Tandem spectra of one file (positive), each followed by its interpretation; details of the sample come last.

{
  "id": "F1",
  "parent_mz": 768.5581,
  "msms": [[184.0727,999],[766.5660,99],[768.5582,94,"C43H79NO8P+ precursor"],[765.5600,90],[756.5561,80],[185.0763,79],[625.5187,73],[146.9819,68],[124.9991,43],[725.5541,42,"C42H78O7P+ (loss of HNCO)"]]
}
Ion C43H79NO8P+, likely [M+H]+ of C43H78NO8P; structure open. Likely class: Glycerophospholipids. Estimated probability 0.86. RT = 15.8 min

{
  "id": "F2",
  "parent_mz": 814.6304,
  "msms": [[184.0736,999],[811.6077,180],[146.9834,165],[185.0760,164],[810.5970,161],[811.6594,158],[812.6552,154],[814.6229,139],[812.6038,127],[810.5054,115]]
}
Ion formula probably C46H89NO8P+. Estimated probability 0.74. RT = 13.9 min

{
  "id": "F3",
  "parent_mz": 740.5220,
  "msms": [[184.0721,999],[601.5197,418,"C39H69O4+ (loss of C2H6NO4P)"],[740.5212,228,"C41H75NO8P+ precursor"],[185.0730,201],[602.5214,201],[725.5546,173],[146.9832,126],[726.5560,121],[542.4898,114],[124.9981,101]]
}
Ion formula probably C41H75NO8P+. Estimated probability 0.72. RT = 15.8 min

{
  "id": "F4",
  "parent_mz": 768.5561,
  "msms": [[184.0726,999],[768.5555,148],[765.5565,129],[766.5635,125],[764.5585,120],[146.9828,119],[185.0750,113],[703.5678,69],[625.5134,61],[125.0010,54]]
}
Ion formula probably C43H79NO8P+. RT = 15.7 min

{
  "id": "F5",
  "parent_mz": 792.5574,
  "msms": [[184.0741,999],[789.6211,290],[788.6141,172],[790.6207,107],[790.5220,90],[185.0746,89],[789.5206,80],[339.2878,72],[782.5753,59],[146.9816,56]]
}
A weak lead: PS 35:2, C41H76NO10P, [M+NH4]+. The selected precursor is its M+1 isotope peak. Estimated probability 0.63. RT = 14.1 min

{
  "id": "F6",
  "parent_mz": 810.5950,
  "msms": [[184.0731,999],[810.5945,425,"C46H85NO8P+ precursor"],[146.9807,347],[808.5803,320],[625.5195,127],[185.0766,111],[207.9973,95],[226.9521,87],[200.9524,72],[603.5345,66,"C39H71O4+"]]
}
Likely the lipid PC 38:4 (C46H84NO8P, [M+H]+). Estimated probability 0.73. RT = 14.2 min

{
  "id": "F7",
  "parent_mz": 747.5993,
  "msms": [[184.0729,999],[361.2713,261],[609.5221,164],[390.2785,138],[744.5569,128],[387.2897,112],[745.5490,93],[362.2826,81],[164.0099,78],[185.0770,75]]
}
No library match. Ranked ion formulas (unconfirmed): C41H84N2O7P+ (score 0.13, explains 75%). RT = 15.7 min

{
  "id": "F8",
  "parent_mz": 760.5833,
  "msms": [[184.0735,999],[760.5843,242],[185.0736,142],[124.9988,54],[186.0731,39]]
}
A weak lead: PC 34:1, C42H82NO8P, [M+H]+. This scan alone may not settle the call. Estimated probability 0.70. RT = 15.2 min

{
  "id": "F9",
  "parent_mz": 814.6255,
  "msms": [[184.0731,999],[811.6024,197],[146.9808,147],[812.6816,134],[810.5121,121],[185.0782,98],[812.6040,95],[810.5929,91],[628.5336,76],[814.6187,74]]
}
Ion C46H89NO8P+, likely [M+H]+ of C46H88NO8P; structure open. Likely class: Glycerophospholipids. This scan alone may not settle the call. Estimated probability 0.92. RT = 14.1 min

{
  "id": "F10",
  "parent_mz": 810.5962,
  "msms": [[184.0732,999],[146.9820,561],[808.5806,468],[810.5964,438,"C46H85NO8P+ precursor"],[625.5175,297],[807.5779,120],[603.5328,105,"C39H71O4+"],[806.5632,99],[264.2695,96,"C18H34N+"],[627.5280,93]]
}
Likely the lipid PC 38:4 (C46H84NO8P, [M+H]+). Estimated probability 0.74. RT = 14.0 min

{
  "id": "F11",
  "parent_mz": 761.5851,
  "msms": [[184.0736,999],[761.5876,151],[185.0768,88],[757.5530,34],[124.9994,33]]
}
Likely the lipid PC 34:1 (C42H82NO8P, [M+H]+). The selected precursor is its M+1 isotope peak. Estimated probability 0.77. RT = 15.7 min

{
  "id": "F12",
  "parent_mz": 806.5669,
  "msms": [[184.0736,999],[146.9814,391],[806.5690,277,"C46H81NO8P+ precursor"],[185.0747,150],[625.5140,124],[603.5341,83,"C39H71O4+"],[803.5443,78],[803.6649,68],[124.9976,67],[804.5450,60]]
}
Ion C46H81NO8P+, likely [M+H]+ of C46H80NO8P; structure open. Likely class: Glycerophospholipids. Estimated probability 0.89. RT = 13.9 min

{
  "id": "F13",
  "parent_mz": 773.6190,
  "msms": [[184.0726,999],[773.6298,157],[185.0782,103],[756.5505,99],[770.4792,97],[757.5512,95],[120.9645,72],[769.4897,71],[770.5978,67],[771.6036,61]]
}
Likely the lipid SM 38:2;O3 (C43H85N2O7P, [M+H]+). Estimated probability 0.82. RT = 15.6 min

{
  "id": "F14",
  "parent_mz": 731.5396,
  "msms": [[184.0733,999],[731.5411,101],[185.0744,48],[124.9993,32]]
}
Ion formula probably C39H76N2O8P+. RT = 15.7 min

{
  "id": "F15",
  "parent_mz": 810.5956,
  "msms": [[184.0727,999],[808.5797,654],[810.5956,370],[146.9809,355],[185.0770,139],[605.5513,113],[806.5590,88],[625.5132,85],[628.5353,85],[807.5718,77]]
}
Ion C46H85NO8P+, likely [M+H]+ of C46H84NO8P; structure open. RT = 13.9 min

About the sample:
Source: Homo sapiens
MS platform: maXis
Study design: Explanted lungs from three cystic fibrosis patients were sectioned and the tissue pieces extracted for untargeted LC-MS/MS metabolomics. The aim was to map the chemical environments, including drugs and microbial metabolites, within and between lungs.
Material: lung tissue
Clinical group: cystic fibrosis
Extract: ethyl acetate:methanol:water 2:2:1
Data set: Cystic Fibrosis Human lung tissue
Tags: cystic fibrosis, human tissue, lung
